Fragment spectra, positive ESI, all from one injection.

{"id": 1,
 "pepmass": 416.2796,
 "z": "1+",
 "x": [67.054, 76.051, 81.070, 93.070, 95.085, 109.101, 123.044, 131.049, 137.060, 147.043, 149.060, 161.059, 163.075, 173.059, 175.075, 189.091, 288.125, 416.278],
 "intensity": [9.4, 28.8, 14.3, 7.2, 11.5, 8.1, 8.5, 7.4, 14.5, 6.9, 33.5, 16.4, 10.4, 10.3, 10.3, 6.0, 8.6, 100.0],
 "label": ["C5H7+", "", "C6H9+", "C7H9+", "C7H11+", "C8H13+", "C7H7O2+", "C9H7O+", "C8H9O2+", "C9H7O2+", "C9H9O2+", "C10H9O2+", "C10H11O2+", "C11H9O2+", "C11H11O2+", "C12H13O2+", "", "C25H38NO4+ precursor"]}
Assignment: Tentative composition C25H38NO4+. Eluted at 4.6 min.

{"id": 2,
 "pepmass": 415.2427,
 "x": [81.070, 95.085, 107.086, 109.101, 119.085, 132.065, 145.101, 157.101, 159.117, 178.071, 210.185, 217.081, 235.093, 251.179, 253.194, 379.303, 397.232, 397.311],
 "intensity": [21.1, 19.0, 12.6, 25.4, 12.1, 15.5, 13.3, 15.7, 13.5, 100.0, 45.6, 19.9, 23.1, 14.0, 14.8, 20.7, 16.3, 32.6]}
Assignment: Neutral losses: H2O to 397.232. Small ions: 159.117 C12H15+, 157.101 C12H13+, 145.101 C11H13+, 132.065 C5H10NO3+, 119.085 C9H11+, 109.101 C8H13+, 107.086 C8H11+, 95.085 C7H11+, 81.070 C6H9+. Eluted at 4.7 min.

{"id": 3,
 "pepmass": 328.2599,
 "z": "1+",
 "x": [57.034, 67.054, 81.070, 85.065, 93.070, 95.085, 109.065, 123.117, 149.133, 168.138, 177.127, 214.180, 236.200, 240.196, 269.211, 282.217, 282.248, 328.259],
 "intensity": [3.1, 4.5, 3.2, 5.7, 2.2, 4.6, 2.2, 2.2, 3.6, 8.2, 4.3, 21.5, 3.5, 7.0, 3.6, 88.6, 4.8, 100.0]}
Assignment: Neutral losses: C2H6O to 282.217. Small ions: 168.138 C10H18NO+, 95.085 C7H11+, 85.065 C5H9O+, 67.054 C5H7+. Tentative formulas, best first: C17H34N3O3+ (score 0.23, explains 92%). Eluted at 4.8 min.

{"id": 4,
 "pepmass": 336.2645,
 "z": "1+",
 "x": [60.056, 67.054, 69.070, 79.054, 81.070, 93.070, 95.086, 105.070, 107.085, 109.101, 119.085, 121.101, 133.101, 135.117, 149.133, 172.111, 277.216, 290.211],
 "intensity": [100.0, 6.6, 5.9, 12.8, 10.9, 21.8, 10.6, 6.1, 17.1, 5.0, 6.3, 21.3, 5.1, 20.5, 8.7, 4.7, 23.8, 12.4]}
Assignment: Tentative formulas, best first: C19H34N3O2+ (score 0.68, explains 100%). Top candidate: [M+H]+ of C19H33N3O2. Under C19H34N3O2+: main product ions: 290.211 C18H28NO2+, 277.216 C18H29O2+, 172.111 C12H14N+, 149.133 C11H17+, 135.117 C10H15+, 133.101 C10H13+, 121.101 C9H13+, 119.085 C9H11+, 109.101 C8H13+, 107.085 C8H11+, 105.070 C8H9+, 95.086 C7H11+, 93.070 C7H9+, 81.070 C6H9+, 79.054 C6H7+, 69.070 C5H9+, 67.054 C5H7+. Eluted at 4.9 min.

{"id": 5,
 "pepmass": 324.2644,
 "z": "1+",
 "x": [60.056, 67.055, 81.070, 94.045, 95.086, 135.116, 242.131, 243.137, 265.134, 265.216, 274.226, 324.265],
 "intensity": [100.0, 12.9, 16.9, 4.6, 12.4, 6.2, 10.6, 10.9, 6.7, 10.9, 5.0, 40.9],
 "label": ["", "C5H7+", "C6H9+", "", "C7H11+", "C10H15+", "", "", "", "C17H29O2+ (loss of CH5N3)", "", "C18H34N3O2+ precursor"]}
Assignment: Tentative composition C18H34N3O2+. Eluted at 4.9 min.
Chance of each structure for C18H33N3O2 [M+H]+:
- C=C(C)C1CCC(C)(O)C2CCC(O)(CCNC(=N)NC)C2C1: 0.12
- something else: 0.88

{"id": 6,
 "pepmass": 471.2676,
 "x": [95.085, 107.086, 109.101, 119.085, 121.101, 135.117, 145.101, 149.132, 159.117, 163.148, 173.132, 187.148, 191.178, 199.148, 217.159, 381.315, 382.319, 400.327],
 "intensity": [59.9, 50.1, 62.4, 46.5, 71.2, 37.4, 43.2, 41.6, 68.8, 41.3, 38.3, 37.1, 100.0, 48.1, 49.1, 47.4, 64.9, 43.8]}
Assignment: Small ions: 163.148 C12H19+, 159.117 C12H15+, 149.132 C11H17+, 145.101 C11H13+, 135.117 C10H15+, 121.101 C9H13+, 119.085 C9H11+, 109.101 C8H13+, 107.086 C8H11+, 95.085 C7H11+. Eluted at 5.1 min.

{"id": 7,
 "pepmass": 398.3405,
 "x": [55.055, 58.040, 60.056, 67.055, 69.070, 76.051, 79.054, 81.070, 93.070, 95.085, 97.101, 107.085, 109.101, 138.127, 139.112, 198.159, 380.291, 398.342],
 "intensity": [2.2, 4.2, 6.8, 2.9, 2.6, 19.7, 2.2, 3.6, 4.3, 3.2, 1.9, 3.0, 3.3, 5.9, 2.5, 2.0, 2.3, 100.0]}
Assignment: Small ions: 139.112 C9H15O+, 138.127 C9H16N+, 109.101 C8H13+, 107.085 C8H11+, 97.101 C7H13+, 95.085 C7H11+, 93.070 C7H9+, 81.070 C6H9+, 79.054 C6H7+, 69.070 C5H9+, 67.055 C5H7+, 55.055 C4H7+. Eluted at 5.3 min.

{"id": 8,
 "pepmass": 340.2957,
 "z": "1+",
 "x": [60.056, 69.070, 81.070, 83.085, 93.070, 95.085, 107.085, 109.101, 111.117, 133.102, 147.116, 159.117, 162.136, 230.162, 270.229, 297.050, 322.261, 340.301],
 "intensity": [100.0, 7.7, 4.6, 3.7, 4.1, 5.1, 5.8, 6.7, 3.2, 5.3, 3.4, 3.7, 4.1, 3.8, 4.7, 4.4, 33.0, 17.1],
 "label": ["", "C5H9+", "C6H9+", "", "C7H9+", "C7H11+", "C8H11+", "C8H13+", "", "C10H13+", "", "", "", "", "", "", "C19H34N2O2+•", ""]}
Assignment: Tentative composition C19H38N3O2+. Eluted at 5.4 min.

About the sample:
Source given for the study: environmental samples
Acquired on: Q Exactive
Study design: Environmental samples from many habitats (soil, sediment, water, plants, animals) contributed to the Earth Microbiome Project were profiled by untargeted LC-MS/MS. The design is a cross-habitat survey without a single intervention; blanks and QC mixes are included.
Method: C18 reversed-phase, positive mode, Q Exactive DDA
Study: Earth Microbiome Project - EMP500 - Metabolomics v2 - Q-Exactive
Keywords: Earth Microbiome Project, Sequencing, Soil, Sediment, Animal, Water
